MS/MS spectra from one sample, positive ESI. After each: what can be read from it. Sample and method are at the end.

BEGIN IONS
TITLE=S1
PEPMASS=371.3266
268.2631 100 C17H34NO+
371.3266 22 precursor
269.2673 21
END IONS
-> Best ion formula, uncertain: C21H43N2O3+. A better scan would help confirm this. RT = 319 s

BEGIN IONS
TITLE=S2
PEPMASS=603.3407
415.2333 100 C21H35O8+
227.1277 76 C12H19O4+
397.2238 56 C21H33O7+
567.3195 43 C30H47O10+ (loss of 2 H2O)
585.3310 40 C30H49O11+ (loss of H2O)
416.2412 23 C21H36O8+•
171.1005 22 C9H15O3+
228.1320 16
568.3207 13
586.3318 11
549.3054 10 C30H45O9+ (loss of 3 H2O)
587.3572 8
398.2133 8
401.2098 8
97.1062 7
231.1589 7 C12H23O4+
246.1369 6
172.1075 6
417.2438 6
465.1955 6 C20H33O12+
217.1092 6
117.0518 6
135.0805 6 C9H11O+
245.1397 5 C12H21O5+
189.1060 5
125.0894 5
467.2809 5 C29H39O5+
141.0915 5 C8H13O2+
END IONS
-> Best ion formula, uncertain: C30H51O12+. RT = 319 s

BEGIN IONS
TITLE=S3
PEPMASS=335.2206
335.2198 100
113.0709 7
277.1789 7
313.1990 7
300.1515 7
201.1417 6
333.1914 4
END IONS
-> Best ion formula, uncertain: C20H31O4+. A better scan would help confirm this. RT = 320 s

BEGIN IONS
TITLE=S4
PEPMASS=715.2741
177.0554 100 C10H9O3+
327.1602 20 C20H23O4+
178.0605 16
247.0555 9
328.1548 7
137.0606 6 C8H9O2+
145.0269 6
149.0552 5
189.0847 5
521.2116 4 C37H29O3+
219.1040 3
END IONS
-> [M+H]+ of C40H42O12; best candidate, uncertain: COc1cc(C=CC(=O)OCC(Cc2ccc(O)c(OC)c2)C(COC(=O)C=Cc2ccc(O)c(OC)c2)Cc2ccc(O)c(OC)c2)ccc1O. RT = 320 s.
Candidates for C40H42O12 [M+H]+, with the chance of each: COc1cc(C=CC(=O)OCC(Cc2ccc(O)c(OC)c2)C(COC(=O)C=Cc2ccc(O)c(OC)c2)Cc2ccc(O)c(OC)c2)ccc1O 0.69; COc1ccc(C=CC(=O)OCC(Cc2ccc(O)c(OC)c2)C(COC(=O)C=Cc2ccc(O)c(OC)c2)Cc2ccc(O)c(OC)c2)cc1O 0.04; something else 0.27

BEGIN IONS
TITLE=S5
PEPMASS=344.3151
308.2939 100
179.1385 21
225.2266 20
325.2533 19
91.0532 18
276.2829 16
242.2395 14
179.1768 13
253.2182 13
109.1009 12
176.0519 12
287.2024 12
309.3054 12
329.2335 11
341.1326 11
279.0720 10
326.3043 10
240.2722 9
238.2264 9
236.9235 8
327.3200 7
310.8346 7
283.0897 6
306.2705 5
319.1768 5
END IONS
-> A weak lead: Cer 20:0;O2, C20H41NO3, [M+H]+. RT = 324 s

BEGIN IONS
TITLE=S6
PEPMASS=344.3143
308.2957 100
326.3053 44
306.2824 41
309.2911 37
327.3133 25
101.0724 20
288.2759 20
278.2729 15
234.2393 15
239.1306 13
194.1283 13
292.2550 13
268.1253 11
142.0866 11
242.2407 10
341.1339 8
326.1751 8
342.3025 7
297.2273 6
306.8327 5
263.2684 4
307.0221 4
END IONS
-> Ion C20H42NO3+, likely [M+H]+ of C20H41NO3; structure open. RT = 325 s

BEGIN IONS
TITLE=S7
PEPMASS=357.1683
119.0500 100 C8H7O+
237.1138 20
91.0574 14
121.0663 11
355.2682 9
271.1171 7
339.2347 7
339.3405 7
143.0857 6 C11H11+
311.2191 6
238.1181 6
120.0529 5
101.0598 5 C5H9O2+
355.3142 4
260.8853 4
285.1073 3
END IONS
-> Best ion formula, uncertain: C21H25O5+. A better scan would help confirm this. RT = 330 s

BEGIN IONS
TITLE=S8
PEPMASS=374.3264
374.3242 100 precursor
255.2325 78 C16H31O2+
237.1103 19
256.2368 17
119.0452 12
238.1121 6
120.0574 5
225.1137 3
102.0948 3
281.2431 3
101.0559 3
357.2048 3
183.1704 2
269.2650 2
271.0892 2
END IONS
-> Best ion formula, uncertain: C21H44NO4+. A better scan would help confirm this. RT = 331 s

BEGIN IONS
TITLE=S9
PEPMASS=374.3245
374.3257 100 precursor
255.2314 84 C16H31O2+
119.0465 10
256.2369 10
237.1162 9
111.0411 5
355.2572 5
319.2317 4
169.0363 4
279.0899 3
END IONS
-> Best ion formula, uncertain: C21H44NO4+. A better scan would help confirm this. RT = 332 s

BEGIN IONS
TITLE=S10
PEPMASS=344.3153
344.3126 100 precursor
255.2333 78 C16H31O2+ (loss of C4H11NO)
256.2385 9
216.9774 4
242.0416 3
278.2852 3
235.2078 3
305.9833 3
140.0800 3
263.0887 3
END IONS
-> Ion formula C20H42NO3+; adduct and structure open. A better scan would help confirm this. RT = 337 s

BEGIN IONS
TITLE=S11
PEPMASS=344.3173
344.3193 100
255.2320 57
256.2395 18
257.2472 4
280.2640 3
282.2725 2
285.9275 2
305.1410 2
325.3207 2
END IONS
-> Tentative formulas, best first: C20H42NO3+, score 0.31. RT = 338 s

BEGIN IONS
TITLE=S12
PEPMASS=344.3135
255.2333 100 C16H31O2+ (loss of C4H11NO)
344.3159 87 precursor
256.2402 17
124.0774 5
319.9514 4
165.0870 4
325.1070 3
END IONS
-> Ion formula C20H42NO3+; adduct and structure open. A better scan would help confirm this. RT = 338 s

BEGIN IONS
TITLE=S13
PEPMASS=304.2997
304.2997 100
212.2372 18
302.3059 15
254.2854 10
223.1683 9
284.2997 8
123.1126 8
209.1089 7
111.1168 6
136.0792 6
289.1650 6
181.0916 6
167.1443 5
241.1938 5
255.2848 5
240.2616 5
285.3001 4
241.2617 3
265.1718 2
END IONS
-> Ion formula C21H38N+; adduct and structure open. RT = 339 s

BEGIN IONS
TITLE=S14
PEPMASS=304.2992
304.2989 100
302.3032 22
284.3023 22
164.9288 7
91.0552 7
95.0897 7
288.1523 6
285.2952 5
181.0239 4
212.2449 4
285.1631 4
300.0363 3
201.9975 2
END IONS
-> Ion formula C21H38N+; adduct and structure open. A better scan would help confirm this. RT = 340 s

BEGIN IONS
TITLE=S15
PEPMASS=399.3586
296.2945 100 C19H38NO+
399.3569 25 precursor
297.2977 18
END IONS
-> Likely pendecamaine, CCCCCCCCCCCCCCCC(=O)NCCC[N+](C)(C)CC(=O)[O-] or a close isomer (C23H46N2O3, [M+H]+). Likely class: Carboxylic acids and derivatives. RT = 350 s.
Candidates for C23H46N2O3 [M+H]+, with the chance of each: pendecamaine, CCCCCCCCCCCCCCCC(=O)NCCC[N+](C)(C)CC(=O)[O-] 0.80; something else 0.20

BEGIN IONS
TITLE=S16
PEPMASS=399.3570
296.2958 100 C19H38NO+
399.3580 26 precursor
297.2970 24
END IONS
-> Likely pendecamaine, CCCCCCCCCCCCCCCC(=O)NCCC[N+](C)(C)CC(=O)[O-] or a close isomer (C23H46N2O3, [M+H]+). Likely class: Carboxylic acids and derivatives. RT = 351 s.
Candidates for C23H46N2O3 [M+H]+, with the chance of each: pendecamaine, CCCCCCCCCCCCCCCC(=O)NCCC[N+](C)(C)CC(=O)[O-] 0.80; something else 0.20

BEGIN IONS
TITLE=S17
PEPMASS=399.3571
296.2956 100 C19H38NO+
297.2984 27
399.3578 27 precursor
END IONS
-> Likely pendecamaine, CCCCCCCCCCCCCCCC(=O)NCCC[N+](C)(C)CC(=O)[O-] or a close isomer (C23H46N2O3, [M+H]+). Likely class: Carboxylic acids and derivatives. RT = 351 s.
Candidates for C23H46N2O3 [M+H]+, with the chance of each: pendecamaine, CCCCCCCCCCCCCCCC(=O)NCCC[N+](C)(C)CC(=O)[O-] 0.80; something else 0.20

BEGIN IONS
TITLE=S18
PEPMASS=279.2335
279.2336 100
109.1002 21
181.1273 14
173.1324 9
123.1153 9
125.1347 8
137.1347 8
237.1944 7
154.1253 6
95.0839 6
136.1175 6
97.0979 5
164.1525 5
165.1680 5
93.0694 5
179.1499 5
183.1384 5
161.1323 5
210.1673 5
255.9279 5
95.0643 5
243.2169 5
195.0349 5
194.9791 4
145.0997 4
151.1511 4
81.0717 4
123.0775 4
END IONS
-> Best ion formula, uncertain: C18H31O2+. RT = 355 s

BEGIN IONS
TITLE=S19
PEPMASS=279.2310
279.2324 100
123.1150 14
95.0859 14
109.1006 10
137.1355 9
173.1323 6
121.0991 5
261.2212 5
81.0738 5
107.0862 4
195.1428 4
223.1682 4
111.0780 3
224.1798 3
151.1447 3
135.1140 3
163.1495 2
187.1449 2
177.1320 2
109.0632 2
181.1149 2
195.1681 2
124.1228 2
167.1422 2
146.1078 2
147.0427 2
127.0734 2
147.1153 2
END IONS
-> Ion formula C18H31O2+; adduct and structure open. A better scan would help confirm this. RT = 356 s

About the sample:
Organism: Homo sapiens
MS platform: maXis
Study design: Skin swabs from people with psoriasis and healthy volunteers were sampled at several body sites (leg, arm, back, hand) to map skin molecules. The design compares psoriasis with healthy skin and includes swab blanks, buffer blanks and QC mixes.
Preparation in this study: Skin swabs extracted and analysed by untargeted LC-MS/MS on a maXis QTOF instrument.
Clinical group: psoriasis
Material: skin swab
Data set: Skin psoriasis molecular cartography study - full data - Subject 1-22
Tags: Skin, Psoriasis
